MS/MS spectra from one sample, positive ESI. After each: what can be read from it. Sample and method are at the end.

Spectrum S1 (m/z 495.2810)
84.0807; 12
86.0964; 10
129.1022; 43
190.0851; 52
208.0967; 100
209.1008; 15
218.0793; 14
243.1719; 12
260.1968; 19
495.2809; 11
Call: C24H39N4O7+; most likely C24H38N4O7 as [M+H]+. No structure assigned. tR 224 s.
Peak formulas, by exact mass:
84.0807 C5H10N+
86.0964 C5H12N+
129.1022 C6H13N2O+
190.0851 C11H12NO2+
208.0967 C11H14NO3+
243.1719 C15H21N3+•
260.1968 C12H26N3O3+
495.2809 precursor
Ranked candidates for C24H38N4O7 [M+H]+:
CCC(C)C(NC(=O)C(CCCCN)NC(=O)C(Cc1ccc(O)cc1)NC(=O)C(C)O)C(=O)O (in silico): 0.06
CCC(C)C(NC(=O)C(Cc1ccc(O)cc1)NC(=O)C(C)O)C(=O)NC(CCCCN)C(=O)O (in silico): 0.04
other: 0.90

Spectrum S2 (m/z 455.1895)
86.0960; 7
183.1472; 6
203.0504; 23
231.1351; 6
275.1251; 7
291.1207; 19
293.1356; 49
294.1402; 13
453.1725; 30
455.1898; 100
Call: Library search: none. No formula scored well. Neutral losses: C6H10O5 to 293.1356, C6H12O6 to 275.1251. Fragments with one fitting formula: 86.0960 C5H12N+. tR 225 s.

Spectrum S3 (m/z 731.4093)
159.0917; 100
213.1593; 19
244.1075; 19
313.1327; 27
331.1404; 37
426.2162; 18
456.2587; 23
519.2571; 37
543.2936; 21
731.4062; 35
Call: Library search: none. No formula scored well. Fragments with one fitting formula: 159.0917 C10H11N2+. tR 225 s.

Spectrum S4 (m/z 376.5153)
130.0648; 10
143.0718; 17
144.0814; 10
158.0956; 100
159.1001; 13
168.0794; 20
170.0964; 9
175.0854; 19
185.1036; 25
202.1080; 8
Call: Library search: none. No formula scored well. Fragments with one fitting formula: 170.0964 C12H12N+, 158.0956 C11H12N+, 144.0814 C10H10N+, 130.0648 C9H8N+. tR 230 s.

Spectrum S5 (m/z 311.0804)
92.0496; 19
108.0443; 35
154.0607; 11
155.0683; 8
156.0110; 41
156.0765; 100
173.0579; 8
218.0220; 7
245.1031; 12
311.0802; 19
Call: [M+H]+ of C12H14N4O4S, probably Sulfadimethoxine, COc1cc(NS(=O)(=O)c2ccc(N)cc2)nc(OC)n1. Class: Benzene and substituted derivatives. tR 231 s.
Peak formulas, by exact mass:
92.0496 C6H6N+ (piece *c1ccc(N)cc1)
108.0443 C6H6NO+
154.0607 C6H8N3O2+ (piece *Nc1cc(OC)nc(OC)n1)
156.0110 C6H6NO2S+ (piece *S(=O)(=O)c1ccc(N)cc1)
156.0765 C6H10N3O2+ (piece *Nc1cc(OC)nc(OC)n1)
218.0220 C6H8N3O4S+ (piece *S(=O)(=O)Nc1cc(OC)nc(OC)n1)
245.1031 C12H13N4O2+ (H2O2S lost)
311.0802 precursor
Ranked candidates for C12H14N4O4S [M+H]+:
Sulfadimethoxine, COc1cc(NS(=O)(=O)c2ccc(N)cc2)nc(OC)n1: 0.79
sulphamoprine, COc1cc(OC)nc(NS(=O)(=O)c2ccc(N)cc2)n1: 0.09
Sulfadoxine, COc1ncnc(NS(=O)(=O)c2ccc(N)cc2)c1OC: 0.05
other: 0.07

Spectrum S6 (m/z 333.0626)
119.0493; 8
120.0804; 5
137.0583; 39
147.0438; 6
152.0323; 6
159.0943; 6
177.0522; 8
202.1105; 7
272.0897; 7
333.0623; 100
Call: [M+Na]+ of C12H14N4O4S, probably Sulfadimethoxine, COc1cc(NS(=O)(=O)c2ccc(N)cc2)nc(OC)n1. Class: Benzene and substituted derivatives. This ion alone may not settle the call. tR 231 s.
Peak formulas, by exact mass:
119.0493 C8H7O+
137.0583 C6H7N3O+•
147.0438 C9H7O2+ (C3H7N4NaO2S lost)
152.0323 C5H7NNaO3+ (C7H7N3OS lost)
177.0522 C8H10NaO3+ (C4H4N4OS lost)
333.0623 precursor

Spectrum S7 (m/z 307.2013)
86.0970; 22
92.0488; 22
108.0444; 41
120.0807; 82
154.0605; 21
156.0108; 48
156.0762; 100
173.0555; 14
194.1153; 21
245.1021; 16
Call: Ion formula C17H27N2O3+; adduct and structure open. This scan alone may not settle the call. Much of the strong signal is not assigned to this ion. tR 235 s.

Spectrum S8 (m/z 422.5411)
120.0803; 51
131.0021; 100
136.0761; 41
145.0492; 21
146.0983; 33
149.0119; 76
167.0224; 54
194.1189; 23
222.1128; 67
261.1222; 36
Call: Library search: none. No formula scored well. Fragments with one fitting formula: 136.0761 C8H10NO+. tR 235 s.

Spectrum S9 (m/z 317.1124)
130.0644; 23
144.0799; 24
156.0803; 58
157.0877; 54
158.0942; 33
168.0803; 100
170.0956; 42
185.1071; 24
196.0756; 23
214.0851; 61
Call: Reads as calcium adduct ion (CaC10H21N4O5+). tR 236 s.

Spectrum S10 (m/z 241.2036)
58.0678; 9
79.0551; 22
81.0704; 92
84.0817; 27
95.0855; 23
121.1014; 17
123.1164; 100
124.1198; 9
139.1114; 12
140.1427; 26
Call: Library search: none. No formula scored well. Fragments with one fitting formula: 140.1427 C9H18N+. tR 239 s.

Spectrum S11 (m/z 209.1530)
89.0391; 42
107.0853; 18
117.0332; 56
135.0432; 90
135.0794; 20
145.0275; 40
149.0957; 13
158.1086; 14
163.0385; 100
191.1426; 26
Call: C13H21O2+; most likely C13H20O2 as [M+H]+. No structure assigned. Much of the strong signal is not assigned to this ion. tR 247 s.

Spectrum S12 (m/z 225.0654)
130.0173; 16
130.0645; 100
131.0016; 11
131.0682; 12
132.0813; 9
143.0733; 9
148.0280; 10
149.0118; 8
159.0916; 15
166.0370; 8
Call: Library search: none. Formula candidates: C13H9N2O2+ (36% of fragment height). Fragments with one fitting formula: 130.0645 C9H8N+. tR 250 s.

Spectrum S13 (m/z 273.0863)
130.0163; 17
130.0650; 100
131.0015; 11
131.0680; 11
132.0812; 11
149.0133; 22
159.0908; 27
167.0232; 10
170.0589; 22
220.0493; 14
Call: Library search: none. No formula scored well. Fragments with one fitting formula: 159.0908 C10H11N2+, 132.0812 C9H10N+, 130.0650 C9H8N+. tR 250 s.

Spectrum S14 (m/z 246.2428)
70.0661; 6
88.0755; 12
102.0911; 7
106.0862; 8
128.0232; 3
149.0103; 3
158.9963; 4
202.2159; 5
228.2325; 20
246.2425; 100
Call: Ion formula C14H32NO2+; adduct and structure open. This scan alone may not settle the call. tR 272 s.
Peak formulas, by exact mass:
88.0755 C4H10NO+ (C10H22O lost)
102.0911 C5H12NO+ (C9H20O lost)
106.0862 C4H12NO2+ (C10H20 lost)
202.2159 C12H28NO+ (C2H4O lost)
228.2325 C14H30NO+ (H2O lost)
246.2425 precursor
Ranked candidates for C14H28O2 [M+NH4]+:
Myristic acid, CCCCCCCCCCCCCC(=O)O: 0.27
other: 0.73

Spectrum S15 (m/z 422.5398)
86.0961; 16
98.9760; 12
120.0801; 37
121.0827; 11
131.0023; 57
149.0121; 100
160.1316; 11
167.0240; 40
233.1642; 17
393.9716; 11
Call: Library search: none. No formula scored well. Fragments with one fitting formula: 86.0961 C5H12N+. tR 275 s.

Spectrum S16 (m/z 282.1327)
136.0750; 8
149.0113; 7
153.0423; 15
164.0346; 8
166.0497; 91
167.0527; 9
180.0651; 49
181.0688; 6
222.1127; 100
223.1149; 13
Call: C14H20NO5+; most likely C14H19NO5 as [M+H]+. No structure assigned. Class: Carboxylic acids and derivatives. tR 277 s.
Peak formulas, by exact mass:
136.0750 C8H10NO+ (C6H10O4 lost)
153.0423 C7H7NO3+•
164.0346 C8H6NO3+ (C6H14O2 lost)
166.0497 C8H8NO3+ (C6H12O2 lost)
180.0651 C9H10NO3+ (C5H10O2 lost)
222.1127 C12H16NO3+ (C2H4O2 lost)
Ranked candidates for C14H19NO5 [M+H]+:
COC(=O)C(CC(C)C)Nc1cc(C(=O)O)ccc1O (in silico): 0.14
other: 0.86

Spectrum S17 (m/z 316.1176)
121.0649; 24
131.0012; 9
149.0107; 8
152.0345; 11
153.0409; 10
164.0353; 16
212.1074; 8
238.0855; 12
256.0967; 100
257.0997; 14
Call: Ion formula probably C17H18NO5+. tR 279 s.
Peak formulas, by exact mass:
121.0649 C8H9O+ (C9H9NO4 lost)
152.0345 C7H6NO3+ (C10H12O2 lost)
212.1074 C14H14NO+ (C3H4O4 lost)
238.0855 C15H12NO2+ (C2H6O3 lost)
256.0967 C15H14NO3+ (C2H4O2 lost)

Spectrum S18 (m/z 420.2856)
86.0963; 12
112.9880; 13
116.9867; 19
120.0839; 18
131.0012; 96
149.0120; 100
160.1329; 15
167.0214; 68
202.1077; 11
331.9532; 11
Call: C23H38N3O4+; most likely C23H37N3O4 as [M+H]+. No structure assigned. tR 279 s.

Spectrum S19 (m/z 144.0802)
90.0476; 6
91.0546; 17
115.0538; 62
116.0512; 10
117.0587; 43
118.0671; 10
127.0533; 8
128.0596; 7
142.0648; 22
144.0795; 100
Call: Ion formula C10H10N+; adduct and structure open. tR 292 s.

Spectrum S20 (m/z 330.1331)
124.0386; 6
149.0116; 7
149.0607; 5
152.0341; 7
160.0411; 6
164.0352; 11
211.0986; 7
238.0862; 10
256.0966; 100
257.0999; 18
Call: Ion formula probably C18H20NO5+. tR 297 s.
Peak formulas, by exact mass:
124.0386 C6H6NO2+
152.0341 C7H6NO3+ (C11H14O2 lost)
238.0862 C15H12NO2+ (C3H8O3 lost)
256.0966 C15H14NO3+ (C3H6O2 lost)

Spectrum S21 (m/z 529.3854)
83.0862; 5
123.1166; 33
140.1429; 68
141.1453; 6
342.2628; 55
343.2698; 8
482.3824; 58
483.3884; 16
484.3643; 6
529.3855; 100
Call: Ion formula probably C28H53N2O7+. tR 317 s.
Peak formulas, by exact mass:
83.0862 C6H11+
123.1166 C9H15+
140.1429 C9H18N+
342.2628 C19H36NO4+ (C9H17NO3 lost)
484.3643 C27H50NO6+ (CH3NO lost)
529.3855 precursor

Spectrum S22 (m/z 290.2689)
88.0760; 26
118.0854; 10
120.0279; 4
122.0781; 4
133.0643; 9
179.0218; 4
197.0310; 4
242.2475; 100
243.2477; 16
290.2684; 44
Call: C16H36NO3+; most likely C16H35NO3 as [M+H]+. No structure assigned. Class: Organonitrogen compounds. tR 319 s.
Peak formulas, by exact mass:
88.0760 C4H10NO+
118.0854 C5H12NO2+ (C11H24O lost)
242.2475 C15H32NO+ (CH4O2 lost)
290.2684 precursor
Ranked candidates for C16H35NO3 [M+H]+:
N,N-bis(2-hydroxyethyl)dodecan-1-amine oxide, CCCCCCCCCCCC[N+]([O-])(CCO)CCO: 0.46
other: 0.54

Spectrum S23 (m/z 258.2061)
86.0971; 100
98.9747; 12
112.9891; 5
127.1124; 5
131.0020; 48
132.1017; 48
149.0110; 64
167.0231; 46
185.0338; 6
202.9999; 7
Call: C14H28NO3+; most likely C14H27NO3 as [M+H]+. No structure assigned. Much of the strong signal is not assigned to this ion. tR 334 s.

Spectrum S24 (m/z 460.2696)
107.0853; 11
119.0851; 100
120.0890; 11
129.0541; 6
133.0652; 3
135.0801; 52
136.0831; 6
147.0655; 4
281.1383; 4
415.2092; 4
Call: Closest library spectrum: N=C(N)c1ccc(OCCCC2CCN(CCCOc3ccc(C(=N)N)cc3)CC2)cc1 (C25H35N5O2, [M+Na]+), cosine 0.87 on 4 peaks; too weak to name it. No formula scored well. Fragments with one fitting formula: 119.0851 C9H11+, 107.0853 C8H11+. tR 349 s.

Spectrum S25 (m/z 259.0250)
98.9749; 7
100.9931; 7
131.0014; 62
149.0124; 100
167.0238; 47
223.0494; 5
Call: Likely metal adduct ion. tR 372 s.

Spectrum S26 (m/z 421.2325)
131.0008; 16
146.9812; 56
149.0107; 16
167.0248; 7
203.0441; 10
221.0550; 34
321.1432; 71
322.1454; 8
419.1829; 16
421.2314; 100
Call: [M+Na]+ of C18H39O7P, probably Tri(butoxyethyl)phosphate, CCCCOCCOP(=O)(OCCOCCCC)OCCOCCCC. tR 410 s.
Peak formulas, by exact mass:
146.9812 C2H5NaO4P+
203.0441 C6H13NaO4P+
221.0550 C6H15NaO5P+
321.1432 C12H27NaO6P+ (C6H12O lost)
421.2314 precursor
Ranked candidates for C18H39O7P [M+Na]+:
Tri(butoxyethyl)phosphate, CCCCOCCOP(=O)(OCCOCCCC)OCCOCCCC: 0.90
other: 0.10

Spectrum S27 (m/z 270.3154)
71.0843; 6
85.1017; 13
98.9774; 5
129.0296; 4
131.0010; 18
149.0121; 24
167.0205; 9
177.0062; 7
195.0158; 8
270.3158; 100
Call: Ion formula C18H40N+; adduct and structure open. tR 439 s.

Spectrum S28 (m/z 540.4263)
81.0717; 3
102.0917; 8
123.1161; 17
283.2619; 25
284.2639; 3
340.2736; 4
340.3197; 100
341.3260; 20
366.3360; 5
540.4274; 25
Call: C31H58NO6+; most likely C31H57NO6 as [M+H]+. No structure assigned. tR 443 s.
Peak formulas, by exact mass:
102.0917 C5H12NO+
123.1161 C9H15+
283.2619 C18H35O2+
340.3197 C21H42NO2+
366.3360 C23H44NO2+ (C8H14O4 lost)
540.4274 precursor
Ranked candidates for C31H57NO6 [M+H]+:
CCCCCCCCCCCCCCCC(=O)OCCN1C(C)(C)CC(OC(=O)CCC(=O)O)CC1(C)C (in silico): 0.23
other: 0.77

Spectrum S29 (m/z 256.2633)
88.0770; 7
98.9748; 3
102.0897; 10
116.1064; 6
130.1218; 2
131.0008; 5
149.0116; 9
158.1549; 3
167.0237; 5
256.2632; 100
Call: Ion formula C16H34NO+; adduct and structure open. This scan alone may not settle the call. tR 469 s.

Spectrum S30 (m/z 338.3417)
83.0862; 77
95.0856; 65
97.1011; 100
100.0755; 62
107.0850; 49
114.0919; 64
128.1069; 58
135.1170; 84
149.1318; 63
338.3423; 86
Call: C22H44NO+; most likely C22H43NO as [M+H]+. No structure assigned. Class: Fatty Acyls. tR 555 s.
Peak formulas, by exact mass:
83.0862 C6H11+
95.0856 C7H11+
97.1011 C7H13+
100.0755 C5H10NO+
107.0850 C8H11+
114.0919 C6H12NO+
128.1069 C7H14NO+
135.1170 C10H15+
149.1318 C11H17+ (C11H27NO lost)
338.3423 precursor

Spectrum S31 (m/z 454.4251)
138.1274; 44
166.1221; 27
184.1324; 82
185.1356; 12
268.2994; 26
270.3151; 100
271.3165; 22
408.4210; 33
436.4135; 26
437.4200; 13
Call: Tentatively 10-(octadecylamino)-10-oxodecanoic acid, CCCCCCCCCCCCCCCCCCNC(=O)CCCCCCCCC(=O)O or a related isomer (C28H55NO3, [M+H]+). tR 555 s.
Peak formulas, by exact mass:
138.1274 C9H16N+
166.1221 C10H16NO+
184.1324 C10H18NO2+
268.2994 C18H38N+ (C10H18O3 lost)
270.3151 C18H40N+ (C10H16O3 lost)
408.4210 C27H54NO+ (CH2O2 lost)
436.4135 C28H54NO2+ (H2O lost)
Ranked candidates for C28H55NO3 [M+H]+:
10-(octadecylamino)-10-oxodecanoic acid, CCCCCCCCCCCCCCCCCCNC(=O)CCCCCCCCC(=O)O: 0.69
other: 0.31

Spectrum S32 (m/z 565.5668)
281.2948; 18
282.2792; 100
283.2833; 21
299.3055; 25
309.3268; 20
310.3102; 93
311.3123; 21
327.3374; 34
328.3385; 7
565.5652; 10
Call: Likely N-[2-(hexadecanoylamino)ethyl]octadecanamide, CCCCCCCCCCCCCCCCCC(=O)NCCNC(=O)CCCCCCCCCCCCCCC or a close isomer (C36H72N2O2, [M+H]+). tR 590 s.
Peak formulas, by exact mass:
281.2948 C18H37N2+
282.2792 C18H36NO+
299.3055 C18H39N2O+
309.3268 C20H41N2+
310.3102 C20H40NO+
327.3374 C20H43N2O+
565.5652 precursor
Ranked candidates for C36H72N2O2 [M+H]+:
N-[2-(hexadecanoylamino)ethyl]octadecanamide, CCCCCCCCCCCCCCCCCC(=O)NCCNC(=O)CCCCCCCCCCCCCCC: 0.73
other: 0.27

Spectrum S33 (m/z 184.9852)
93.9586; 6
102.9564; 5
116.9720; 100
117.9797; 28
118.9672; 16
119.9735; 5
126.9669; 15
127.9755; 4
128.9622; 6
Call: Likely inorganic or metal-containing ion. tR 598 s.

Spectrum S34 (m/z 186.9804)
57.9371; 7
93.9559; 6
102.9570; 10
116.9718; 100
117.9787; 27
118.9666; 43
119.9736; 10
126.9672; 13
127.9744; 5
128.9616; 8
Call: Likely inorganic or metal-containing ion. tR 638 s.

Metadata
Source given for the study: food metagenome
Mass spectrometer: maXis
Strain: apple variety Ribston Pippen
Extract: methanol
Latitude and longitude as deposited: 33.07 N, 116.59 W
Time: day 12 of fermentation
Material: supernatant from fermenting juice
Method: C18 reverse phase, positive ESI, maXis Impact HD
Study: GFOP - Food - Plate1-26;28
